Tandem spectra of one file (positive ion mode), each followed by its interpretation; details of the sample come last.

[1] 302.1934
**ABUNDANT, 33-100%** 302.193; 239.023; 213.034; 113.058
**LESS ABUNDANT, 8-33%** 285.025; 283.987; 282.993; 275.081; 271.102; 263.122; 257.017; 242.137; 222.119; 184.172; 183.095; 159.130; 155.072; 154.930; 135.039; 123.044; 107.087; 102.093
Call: Tentative composition C15H28NO5+. This scan alone may not settle the call. Much of the strong signal is not assigned to this ion. RT 1.4 min.

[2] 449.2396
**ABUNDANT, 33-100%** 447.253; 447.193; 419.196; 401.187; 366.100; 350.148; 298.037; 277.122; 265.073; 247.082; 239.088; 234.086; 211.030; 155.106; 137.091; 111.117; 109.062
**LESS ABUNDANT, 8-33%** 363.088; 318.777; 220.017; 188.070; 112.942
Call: Tentative composition C19H38NaO10+. This ion alone may not settle the call. Much of the strong signal is not assigned to this ion. RT 3.6 min.

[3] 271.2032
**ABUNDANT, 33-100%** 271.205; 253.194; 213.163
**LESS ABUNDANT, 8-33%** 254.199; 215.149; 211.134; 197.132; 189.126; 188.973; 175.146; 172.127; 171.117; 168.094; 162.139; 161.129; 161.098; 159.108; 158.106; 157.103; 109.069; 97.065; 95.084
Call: Mass differences fit H2O to 253.194. Assigned ions: 253.194 C19H25+, 213.163 C16H21+, 197.132 C15H17+. Tentative composition C19H27O+. RT 4.8 min.

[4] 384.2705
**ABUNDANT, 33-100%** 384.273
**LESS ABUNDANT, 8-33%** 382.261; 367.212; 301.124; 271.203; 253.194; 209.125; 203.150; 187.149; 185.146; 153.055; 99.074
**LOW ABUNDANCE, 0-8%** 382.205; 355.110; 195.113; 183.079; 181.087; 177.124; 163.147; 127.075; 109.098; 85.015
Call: Tentative composition C21H38NO5+. This scan alone may not settle the call. RT 3.9 min.

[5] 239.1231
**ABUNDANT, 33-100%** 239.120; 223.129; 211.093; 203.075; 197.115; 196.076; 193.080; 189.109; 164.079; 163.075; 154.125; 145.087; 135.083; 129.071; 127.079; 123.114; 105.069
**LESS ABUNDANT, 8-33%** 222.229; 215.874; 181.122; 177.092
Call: Mass differences fit C2H4 to 211.093, C2H2O to 197.115, C2H6O to 193.080. Formula: undetermined. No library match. RT 3.5 min.

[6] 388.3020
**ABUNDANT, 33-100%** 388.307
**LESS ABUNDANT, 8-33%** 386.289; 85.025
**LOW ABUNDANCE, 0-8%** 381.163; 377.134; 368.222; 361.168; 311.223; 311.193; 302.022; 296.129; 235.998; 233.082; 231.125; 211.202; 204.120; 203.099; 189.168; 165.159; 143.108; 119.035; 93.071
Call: Small ions: 143.108 C8H15O2+, 93.071 C7H9+. Formula: undetermined. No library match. RT 4.8 min.

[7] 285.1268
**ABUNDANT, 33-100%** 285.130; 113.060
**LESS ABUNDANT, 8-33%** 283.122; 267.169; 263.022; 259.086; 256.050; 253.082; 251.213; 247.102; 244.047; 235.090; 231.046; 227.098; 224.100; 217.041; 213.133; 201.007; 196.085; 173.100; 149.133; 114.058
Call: Small ions: 149.133 C11H17+. Formula: undetermined. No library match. RT 1.7 min.

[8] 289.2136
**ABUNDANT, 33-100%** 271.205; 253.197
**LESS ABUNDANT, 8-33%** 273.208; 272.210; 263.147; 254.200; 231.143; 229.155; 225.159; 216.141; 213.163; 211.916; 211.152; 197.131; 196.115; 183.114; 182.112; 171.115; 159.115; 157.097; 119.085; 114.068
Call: Mass differences fit H2O to 271.205. Ion formula C19H29O2+; adduct and structure open. RT 4.8 min.

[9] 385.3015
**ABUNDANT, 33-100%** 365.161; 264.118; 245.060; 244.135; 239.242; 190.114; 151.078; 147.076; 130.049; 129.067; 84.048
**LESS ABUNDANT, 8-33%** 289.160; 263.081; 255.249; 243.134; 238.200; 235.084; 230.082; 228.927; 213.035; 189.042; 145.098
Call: Mass differences fit C6H10O4 to 239.242. Formula: undetermined. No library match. RT 5.8 min.

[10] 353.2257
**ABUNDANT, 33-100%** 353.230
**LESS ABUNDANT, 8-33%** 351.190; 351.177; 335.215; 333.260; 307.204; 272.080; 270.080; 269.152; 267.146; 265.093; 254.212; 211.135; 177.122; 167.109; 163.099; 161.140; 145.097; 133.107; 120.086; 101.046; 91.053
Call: Mass differences fit H2O to 335.215. Small ions: 161.140 C6H17N4O+. Formula: undetermined. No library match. RT 4.2 min.

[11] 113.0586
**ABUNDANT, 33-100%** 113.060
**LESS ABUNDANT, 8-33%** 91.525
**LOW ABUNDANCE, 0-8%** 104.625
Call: Tentative composition C6H9O2+. May be an in-source fragment. RT 3.0 min.

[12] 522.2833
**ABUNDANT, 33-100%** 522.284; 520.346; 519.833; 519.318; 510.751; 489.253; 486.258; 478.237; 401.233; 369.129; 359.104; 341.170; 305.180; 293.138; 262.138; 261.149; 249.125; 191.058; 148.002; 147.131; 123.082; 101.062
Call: Tentative composition C26H45NNaO6S+. This ion alone may not settle the call. RT 4.5 min.

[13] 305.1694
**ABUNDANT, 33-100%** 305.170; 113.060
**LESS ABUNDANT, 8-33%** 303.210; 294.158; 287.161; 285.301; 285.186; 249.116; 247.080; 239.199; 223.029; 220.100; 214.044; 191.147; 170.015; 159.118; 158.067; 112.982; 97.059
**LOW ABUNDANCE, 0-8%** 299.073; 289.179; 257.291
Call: Mass differences fit H2O to 287.161. Ion formula C16H26NaO4+; adduct and structure open. This ion alone may not settle the call. RT 5.6 min.

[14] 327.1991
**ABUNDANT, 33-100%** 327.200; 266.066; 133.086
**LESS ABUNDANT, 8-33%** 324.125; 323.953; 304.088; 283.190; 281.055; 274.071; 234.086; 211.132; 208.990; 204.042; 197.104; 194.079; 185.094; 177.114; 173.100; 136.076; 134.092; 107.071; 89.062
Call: Tentative composition C14H31O8+. This scan alone may not settle the call. Much of the strong signal is not assigned to this ion. RT 2.3 min.

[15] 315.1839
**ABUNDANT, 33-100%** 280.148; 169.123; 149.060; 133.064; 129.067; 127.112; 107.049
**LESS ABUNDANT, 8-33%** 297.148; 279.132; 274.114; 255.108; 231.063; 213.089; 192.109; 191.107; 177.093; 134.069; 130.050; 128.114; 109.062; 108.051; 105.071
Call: Mass differences fit H2O + NH3 to 280.148. Formula: undetermined. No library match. RT 3.2 min.

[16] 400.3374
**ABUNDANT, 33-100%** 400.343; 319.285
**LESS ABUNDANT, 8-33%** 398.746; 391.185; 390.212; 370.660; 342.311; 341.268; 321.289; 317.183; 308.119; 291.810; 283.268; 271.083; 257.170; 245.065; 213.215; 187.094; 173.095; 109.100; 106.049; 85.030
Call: Tentative composition C23H46NO4+. This scan alone may not settle the call. Much of the strong signal is not assigned to this ion. RT 6.2 min.

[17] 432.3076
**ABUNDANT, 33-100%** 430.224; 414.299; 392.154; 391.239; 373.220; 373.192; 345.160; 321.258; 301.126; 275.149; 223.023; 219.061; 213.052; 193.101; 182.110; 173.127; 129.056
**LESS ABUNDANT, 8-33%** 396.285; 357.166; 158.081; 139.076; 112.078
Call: Mass differences fit H2O to 414.299, 2 H2O to 396.285. Tentative composition C26H42NO4+. This scan alone may not settle the call. Much of the strong signal is not assigned to this ion. RT 4.5 min.

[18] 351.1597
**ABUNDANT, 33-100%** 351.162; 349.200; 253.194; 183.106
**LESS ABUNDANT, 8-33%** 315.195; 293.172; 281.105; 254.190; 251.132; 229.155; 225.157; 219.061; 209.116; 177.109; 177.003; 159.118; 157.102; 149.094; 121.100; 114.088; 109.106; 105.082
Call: Tentative composition C19H27O4S+. This scan alone may not settle the call. Much of the strong signal is not assigned to this ion. RT 4.0 min.

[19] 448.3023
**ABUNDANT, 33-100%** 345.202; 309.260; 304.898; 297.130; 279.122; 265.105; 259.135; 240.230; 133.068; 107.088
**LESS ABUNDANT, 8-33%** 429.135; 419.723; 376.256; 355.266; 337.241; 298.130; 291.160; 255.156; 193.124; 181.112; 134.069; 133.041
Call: Ion formula C26H42NO5+; adduct and structure open. This scan alone may not settle the call. RT 4.5 min.

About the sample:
Source: Homo sapiens
MS platform: maXis
Material: skin swab, armpit
Method: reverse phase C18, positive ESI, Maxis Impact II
Time: Week 4
Clinical group: healthy
Data set: Lululemon clothes study
Tags: clothes, beauty
